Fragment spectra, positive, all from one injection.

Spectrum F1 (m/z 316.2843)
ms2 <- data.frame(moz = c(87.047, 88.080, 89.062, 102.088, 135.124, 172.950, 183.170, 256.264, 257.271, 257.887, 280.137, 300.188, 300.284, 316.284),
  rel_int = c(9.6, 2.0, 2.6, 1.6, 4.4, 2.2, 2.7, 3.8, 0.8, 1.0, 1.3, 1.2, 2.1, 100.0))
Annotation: The ion is C18H38NO3+. This scan alone may not settle the call. tR 129 s.

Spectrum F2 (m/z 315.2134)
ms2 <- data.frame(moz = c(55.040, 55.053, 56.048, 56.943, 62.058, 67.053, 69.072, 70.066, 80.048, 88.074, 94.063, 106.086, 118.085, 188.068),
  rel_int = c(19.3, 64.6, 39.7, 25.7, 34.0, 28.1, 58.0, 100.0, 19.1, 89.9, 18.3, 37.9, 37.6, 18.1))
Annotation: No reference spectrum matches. No formula scored well. Low-mass fragments fit 106.086 C4H12NO2+, 88.074 C4H10NO+, 70.066 C4H8N+, 55.053 C4H7+. tR 95 s.

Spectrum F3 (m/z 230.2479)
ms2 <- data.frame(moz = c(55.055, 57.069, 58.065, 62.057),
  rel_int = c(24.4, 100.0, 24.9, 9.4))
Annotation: Likely formula C14H31NO ([M+H]+, ion C14H32NO+). Confidence 0.88. tR 117 s.
Peaks:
  55.055 C4H7+
  57.069 C4H9+
  58.065 C3H8N+

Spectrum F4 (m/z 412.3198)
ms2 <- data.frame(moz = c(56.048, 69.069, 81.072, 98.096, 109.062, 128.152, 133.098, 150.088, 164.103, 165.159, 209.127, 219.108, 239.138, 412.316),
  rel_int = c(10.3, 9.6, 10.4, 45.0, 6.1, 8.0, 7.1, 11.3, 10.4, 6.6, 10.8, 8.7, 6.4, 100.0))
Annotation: Tentative composition C27H42NO2+. tR 96 s.

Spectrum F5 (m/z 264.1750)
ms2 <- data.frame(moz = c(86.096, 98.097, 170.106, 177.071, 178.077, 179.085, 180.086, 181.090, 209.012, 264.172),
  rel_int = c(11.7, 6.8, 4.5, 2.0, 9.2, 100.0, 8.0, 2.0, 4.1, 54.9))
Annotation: Tentative composition C19H22N+. This scan alone may not settle the call. Confidence 0.72. tR 94 s.
Peaks:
  86.096 C5H12N+
  98.097 C6H12N+
  179.085 C14H11+ (C5H11N lost)
  264.172 precursor
Structure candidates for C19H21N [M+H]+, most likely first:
  demethylmaprotiline, NCCCC12CCC(c3ccccc31)c1ccccc12, p=0.23
  none of these, p=0.77

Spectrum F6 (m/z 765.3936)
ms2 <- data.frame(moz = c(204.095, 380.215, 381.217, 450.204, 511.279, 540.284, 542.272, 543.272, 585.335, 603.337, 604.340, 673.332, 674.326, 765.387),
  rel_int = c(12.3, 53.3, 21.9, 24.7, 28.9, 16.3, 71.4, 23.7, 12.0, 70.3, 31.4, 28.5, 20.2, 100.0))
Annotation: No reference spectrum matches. No formula scored well. Neutral losses: C3H9NO2 to 674.326, C6H10O5 to 603.337, C6H12O6 to 585.335. tR 108 s.

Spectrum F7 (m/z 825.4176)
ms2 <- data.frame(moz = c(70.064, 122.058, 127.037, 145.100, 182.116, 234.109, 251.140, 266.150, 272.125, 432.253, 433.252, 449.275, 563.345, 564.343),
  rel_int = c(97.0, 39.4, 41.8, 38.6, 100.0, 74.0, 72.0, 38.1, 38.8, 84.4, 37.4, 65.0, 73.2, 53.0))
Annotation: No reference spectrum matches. No formula scored well. Low-mass fragments fit 70.064 C4H8N+. tR 113 s.

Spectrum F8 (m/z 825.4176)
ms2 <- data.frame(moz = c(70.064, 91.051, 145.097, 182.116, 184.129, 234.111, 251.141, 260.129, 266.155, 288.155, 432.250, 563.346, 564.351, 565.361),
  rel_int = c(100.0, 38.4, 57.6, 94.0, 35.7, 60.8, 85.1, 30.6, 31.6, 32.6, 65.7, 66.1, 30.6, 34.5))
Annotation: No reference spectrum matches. No formula scored well. Low-mass fragments fit 70.064 C4H8N+. tR 110 s.

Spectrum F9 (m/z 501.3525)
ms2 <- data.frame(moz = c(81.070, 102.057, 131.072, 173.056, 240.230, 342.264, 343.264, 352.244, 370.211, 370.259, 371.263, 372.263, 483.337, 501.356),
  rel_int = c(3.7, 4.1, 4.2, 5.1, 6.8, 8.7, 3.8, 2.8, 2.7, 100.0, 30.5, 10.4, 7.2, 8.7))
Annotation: Likely formula C26H48N2O7 ([M+H]+, ion C26H49N2O7+). This scan alone may not settle the call. Confidence 0.93. tR 137 s.
Peaks:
  173.056 C6H9N2O4+
  240.230 C15H30NO+
  342.264 C19H36NO4+
  370.259 C20H36NO5+
  483.337 C26H47N2O6+ (H2O lost)
  501.356 precursor

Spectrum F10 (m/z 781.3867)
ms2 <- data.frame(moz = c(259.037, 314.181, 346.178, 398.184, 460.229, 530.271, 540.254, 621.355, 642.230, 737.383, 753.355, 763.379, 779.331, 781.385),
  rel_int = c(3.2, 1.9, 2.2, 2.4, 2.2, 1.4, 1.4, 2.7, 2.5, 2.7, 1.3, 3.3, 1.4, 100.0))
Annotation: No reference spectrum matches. No formula scored well. Neutral losses: H2O to 763.379, C2H4 to 753.355. tR 98 s.

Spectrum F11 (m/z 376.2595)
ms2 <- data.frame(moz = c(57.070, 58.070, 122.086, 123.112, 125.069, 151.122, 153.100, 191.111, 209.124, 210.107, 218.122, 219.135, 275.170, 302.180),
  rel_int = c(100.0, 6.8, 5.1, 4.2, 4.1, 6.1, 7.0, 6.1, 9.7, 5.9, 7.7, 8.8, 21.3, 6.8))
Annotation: Tentatively CC(C)(C)C(=O)Nc1cc(NC(=O)C(C)(C)C)cc(NC(=O)C(C)(C)C)c1 (C21H33N3O3, [M+H]+). This scan alone may not settle the call. Confidence 0.60. tR 126 s.
Peaks:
  57.070 C4H9+
  151.122 C9H15N2+
Structure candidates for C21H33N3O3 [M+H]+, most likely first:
  CC(C)(C)C(=O)Nc1cc(NC(=O)C(C)(C)C)cc(NC(=O)C(C)(C)C)c1, p=0.60
  none of these, p=0.40

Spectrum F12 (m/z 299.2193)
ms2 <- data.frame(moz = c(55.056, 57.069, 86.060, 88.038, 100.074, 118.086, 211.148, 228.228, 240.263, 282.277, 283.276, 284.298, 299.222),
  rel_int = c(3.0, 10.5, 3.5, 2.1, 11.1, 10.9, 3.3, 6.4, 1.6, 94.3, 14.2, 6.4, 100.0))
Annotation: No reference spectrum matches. No formula scored well. Low-mass fragments fit 57.069 C4H9+. tR 136 s.

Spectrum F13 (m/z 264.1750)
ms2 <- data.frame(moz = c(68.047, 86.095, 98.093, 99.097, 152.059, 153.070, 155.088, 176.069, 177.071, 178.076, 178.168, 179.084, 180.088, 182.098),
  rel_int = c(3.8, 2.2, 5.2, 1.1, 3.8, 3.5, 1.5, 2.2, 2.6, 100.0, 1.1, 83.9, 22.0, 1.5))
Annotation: Tentative composition C19H22N+. This scan alone may not settle the call. Confidence 0.72. tR 94 s.
Peaks:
  179.084 C14H11+ (C5H11N lost)

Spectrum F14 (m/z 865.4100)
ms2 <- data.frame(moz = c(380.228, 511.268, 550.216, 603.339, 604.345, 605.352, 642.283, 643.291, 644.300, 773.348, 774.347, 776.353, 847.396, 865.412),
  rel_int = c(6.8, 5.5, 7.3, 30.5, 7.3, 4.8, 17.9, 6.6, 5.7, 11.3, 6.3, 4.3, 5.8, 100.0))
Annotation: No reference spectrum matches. No formula scored well. Neutral losses: H2O to 847.396, C3H9NO2 to 774.347. tR 111 s.

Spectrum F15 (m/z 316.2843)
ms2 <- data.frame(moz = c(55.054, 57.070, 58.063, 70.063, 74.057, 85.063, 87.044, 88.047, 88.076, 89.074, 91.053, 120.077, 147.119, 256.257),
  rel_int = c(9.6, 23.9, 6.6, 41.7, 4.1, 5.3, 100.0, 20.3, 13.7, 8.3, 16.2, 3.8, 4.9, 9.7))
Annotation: Tentative composition C18H38NO3+. This scan alone may not settle the call. Confidence 0.74. tR 127 s.
Peaks:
  55.054 C4H7+
  57.070 C4H9+
  85.063 C5H9O+
  87.044 C4H7O2+
  88.076 C4H10NO+
  91.053 C7H7+
Structure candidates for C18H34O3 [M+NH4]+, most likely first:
  FA 18:1+1O, CCCCCCCCC1OC1CCCCCCCC(=O)O, p=0.24
  none of these, p=0.76

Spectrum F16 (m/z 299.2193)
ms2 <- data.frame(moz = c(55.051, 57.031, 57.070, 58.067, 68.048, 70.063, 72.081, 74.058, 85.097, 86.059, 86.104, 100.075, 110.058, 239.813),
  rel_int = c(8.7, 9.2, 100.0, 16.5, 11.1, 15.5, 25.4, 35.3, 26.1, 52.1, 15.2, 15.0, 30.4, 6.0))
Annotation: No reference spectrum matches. Tentative formulas, best first: C18H27N4+ (score 0.11, explains 67%). Low-mass fragments fit 86.059 C4H8NO+, 72.081 C4H10N+, 70.063 C4H8N+, 57.070 C4H9+. tR 136 s.

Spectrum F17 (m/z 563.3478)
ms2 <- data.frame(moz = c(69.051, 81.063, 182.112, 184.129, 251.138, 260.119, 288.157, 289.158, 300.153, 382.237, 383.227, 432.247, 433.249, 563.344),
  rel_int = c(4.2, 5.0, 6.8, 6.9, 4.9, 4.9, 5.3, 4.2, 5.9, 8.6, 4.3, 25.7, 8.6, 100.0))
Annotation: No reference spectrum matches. Tentative formulas, best first: C31H51N2O5S+ (score 0.15, explains 87%). tR 107 s.

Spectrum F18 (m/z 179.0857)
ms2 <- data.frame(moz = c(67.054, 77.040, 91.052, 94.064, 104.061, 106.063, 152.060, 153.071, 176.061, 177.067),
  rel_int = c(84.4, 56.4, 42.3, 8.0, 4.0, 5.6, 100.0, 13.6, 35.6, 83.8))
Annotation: Tentative composition C14H11+. tR 95 s.

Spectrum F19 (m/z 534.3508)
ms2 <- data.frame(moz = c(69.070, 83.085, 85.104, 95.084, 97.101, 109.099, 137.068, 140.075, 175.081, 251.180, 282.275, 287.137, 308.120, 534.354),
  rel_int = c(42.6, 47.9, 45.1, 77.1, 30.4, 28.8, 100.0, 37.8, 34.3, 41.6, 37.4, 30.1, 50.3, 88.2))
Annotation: Likely formula C27H49N3O6 ([M+Na]+, ion C27H49N3NaO6+). This ion alone may not settle the call. Confidence 0.90. tR 138 s.
Peaks:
  69.070 C5H9+
  83.085 C6H11+
  97.101 C7H13+
  137.068 C5H10N2NaO+
  251.180 C19H23+
  308.120 C12H19N3NaO5+
  534.354 precursor

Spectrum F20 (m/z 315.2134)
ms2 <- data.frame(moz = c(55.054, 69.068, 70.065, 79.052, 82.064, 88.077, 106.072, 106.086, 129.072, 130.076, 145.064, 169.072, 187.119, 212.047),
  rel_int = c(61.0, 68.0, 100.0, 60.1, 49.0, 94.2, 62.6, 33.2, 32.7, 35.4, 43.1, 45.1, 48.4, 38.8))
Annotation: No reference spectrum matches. No formula scored well. Low-mass fragments fit 106.086 C4H12NO2+, 70.065 C4H8N+, 55.054 C4H7+. tR 94 s.

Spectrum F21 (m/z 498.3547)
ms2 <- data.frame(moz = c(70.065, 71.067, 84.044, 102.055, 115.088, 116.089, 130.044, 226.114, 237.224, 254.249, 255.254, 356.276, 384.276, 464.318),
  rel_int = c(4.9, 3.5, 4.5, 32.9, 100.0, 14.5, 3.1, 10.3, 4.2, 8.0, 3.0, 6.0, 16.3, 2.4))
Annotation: Likely formula C26H47N3O6 ([M+H]+, ion C26H48N3O6+). Confidence 0.81. tR 130 s.
Peaks:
  70.065 C4H8N+
  84.044 C4H6NO+
  102.055 C4H8NO2+
  115.088 C5H11N2O+
  254.249 C16H32NO+
  356.276 C20H38NO4+
Structure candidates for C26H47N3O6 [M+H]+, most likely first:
  CCCCCCCCCCCCCC(O)CC(=O)NC(CCC(=O)O)C(=O)N1CCCC1C(N)=O (in silico), p=0.20
  none of these, p=0.80

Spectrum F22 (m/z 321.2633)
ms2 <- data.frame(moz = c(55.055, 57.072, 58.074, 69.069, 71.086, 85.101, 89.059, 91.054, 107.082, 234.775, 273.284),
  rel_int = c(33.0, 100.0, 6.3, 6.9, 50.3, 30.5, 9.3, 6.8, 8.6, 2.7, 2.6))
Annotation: Likely formula C17H36O5 ([M+H]+, ion C17H37O5+). Confidence 0.93. tR 135 s.
Peaks:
  55.055 C4H7+
  69.069 C5H9+
  71.086 C5H11+
  85.101 C6H13+
  91.054 C7H7+
Structure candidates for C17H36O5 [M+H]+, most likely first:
  2-[2-[2-(2-nonoxyethoxy)ethoxy]ethoxy]ethanol, CCCCCCCCCOCCOCCOCCOCCO, p=0.36
  2-[2-[2-[2-(6-methyloctoxy)ethoxy]ethoxy]ethoxy]ethanol, CCC(C)CCCCCOCCOCCOCCOCCO, p=0.13
  none of these, p=0.51

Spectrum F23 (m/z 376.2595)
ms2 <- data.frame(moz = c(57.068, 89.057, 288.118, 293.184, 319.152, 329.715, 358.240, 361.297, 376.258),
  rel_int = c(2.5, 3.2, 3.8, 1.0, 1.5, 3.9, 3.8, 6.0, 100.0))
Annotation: Tentative composition C21H34N3O3+. This scan alone may not settle the call. tR 126 s.

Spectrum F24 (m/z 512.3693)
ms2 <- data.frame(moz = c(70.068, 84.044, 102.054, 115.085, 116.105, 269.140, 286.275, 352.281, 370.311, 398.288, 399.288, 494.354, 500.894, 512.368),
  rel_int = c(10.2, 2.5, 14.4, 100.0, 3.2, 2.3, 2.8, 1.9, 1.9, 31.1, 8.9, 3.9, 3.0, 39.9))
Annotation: Likely formula C27H49N3O6 ([M+H]+, ion C27H50N3O6+). This scan alone may not settle the call. Confidence 0.90. tR 136 s.
Peaks:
  102.054 C4H8NO2+
  115.085 C5H11N2O+
  398.288 C22H40NO5+
  512.368 precursor
Structure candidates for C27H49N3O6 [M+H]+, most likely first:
  CCCCCCC=CCCCCCCCCC(=O)NC(CCC(=O)O)C(=O)NC(CCCN)C(=O)O (in silico), p=0.16
  none of these, p=0.84

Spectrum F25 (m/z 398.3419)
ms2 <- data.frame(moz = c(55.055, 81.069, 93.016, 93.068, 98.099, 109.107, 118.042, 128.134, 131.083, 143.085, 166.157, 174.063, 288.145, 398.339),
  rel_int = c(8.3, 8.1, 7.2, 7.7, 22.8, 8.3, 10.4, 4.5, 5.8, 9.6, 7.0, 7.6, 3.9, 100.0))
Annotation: Tentative composition C27H44NO+. tR 115 s.

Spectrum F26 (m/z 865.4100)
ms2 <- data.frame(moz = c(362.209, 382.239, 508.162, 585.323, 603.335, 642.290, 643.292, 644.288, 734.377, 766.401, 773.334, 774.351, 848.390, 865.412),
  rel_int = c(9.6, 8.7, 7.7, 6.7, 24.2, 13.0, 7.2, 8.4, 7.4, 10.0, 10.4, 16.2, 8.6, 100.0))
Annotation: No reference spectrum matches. No formula scored well. Neutral losses: NH3 to 848.390, C3H9NO2 to 774.351. tR 114 s.

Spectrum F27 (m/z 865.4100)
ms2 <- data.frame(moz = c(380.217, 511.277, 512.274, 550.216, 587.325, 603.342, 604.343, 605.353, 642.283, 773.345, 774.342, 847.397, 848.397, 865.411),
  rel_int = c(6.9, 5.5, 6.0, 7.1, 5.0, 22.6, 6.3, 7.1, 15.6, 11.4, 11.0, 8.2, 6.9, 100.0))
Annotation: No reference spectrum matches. No formula scored well. Neutral losses: H2O to 847.397, C3H9NO2 to 774.342. tR 113 s.

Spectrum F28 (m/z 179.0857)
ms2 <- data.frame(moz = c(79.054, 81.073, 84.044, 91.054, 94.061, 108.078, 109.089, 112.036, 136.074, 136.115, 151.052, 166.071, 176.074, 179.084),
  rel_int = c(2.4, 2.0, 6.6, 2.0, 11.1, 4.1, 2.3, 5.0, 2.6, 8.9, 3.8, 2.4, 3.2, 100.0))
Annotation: The ion is C14H11+. This scan alone may not settle the call. tR 95 s.

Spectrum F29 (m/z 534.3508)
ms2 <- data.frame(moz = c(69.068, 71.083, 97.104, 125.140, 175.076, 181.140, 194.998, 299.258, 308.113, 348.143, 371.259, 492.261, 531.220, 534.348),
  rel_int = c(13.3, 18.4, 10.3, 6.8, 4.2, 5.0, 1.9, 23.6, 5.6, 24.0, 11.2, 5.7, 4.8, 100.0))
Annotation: Likely formula C27H49N3O6 ([M+Na]+, ion C27H49N3NaO6+). Likely class: Carboxylic acids and derivatives. This ion alone may not settle the call. Confidence 0.90. tR 138 s.
Peaks:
  69.068 C5H9+
  175.076 C11H11O2+
  299.258 C18H35O3+
  308.113 C13H19NNaO6+
  348.143 C16H23NNaO6+
  371.259 C24H35O3+
  534.348 precursor

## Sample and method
Organism: Antarctic bacteria
Instrument: Agilent QTOF
Treatment: untreated control
Medium: SCA
Dataset: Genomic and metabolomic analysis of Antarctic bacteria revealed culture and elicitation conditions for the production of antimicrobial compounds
